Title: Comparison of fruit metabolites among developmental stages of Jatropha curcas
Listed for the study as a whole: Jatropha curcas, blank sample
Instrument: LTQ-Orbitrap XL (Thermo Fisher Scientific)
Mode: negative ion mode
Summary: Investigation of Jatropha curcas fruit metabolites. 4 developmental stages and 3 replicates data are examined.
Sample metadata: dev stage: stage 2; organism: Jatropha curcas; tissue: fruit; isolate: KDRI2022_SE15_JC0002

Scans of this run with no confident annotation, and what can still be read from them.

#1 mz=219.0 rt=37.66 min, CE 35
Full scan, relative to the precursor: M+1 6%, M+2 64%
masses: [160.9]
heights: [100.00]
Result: Ion formula C8H5Cl2O3-; adduct and structure open. This scan alone may not settle the call.

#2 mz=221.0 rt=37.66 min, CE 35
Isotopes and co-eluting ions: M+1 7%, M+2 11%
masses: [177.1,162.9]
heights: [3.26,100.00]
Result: Ion formula C8H5Cl2O3-; adduct and structure open. What was isolated is the M+2 isotope of that ion.

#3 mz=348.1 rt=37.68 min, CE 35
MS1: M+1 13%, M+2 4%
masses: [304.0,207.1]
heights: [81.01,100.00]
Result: Best ion formula, uncertain: C16H18N3O4S-. This scan alone may not settle the call.
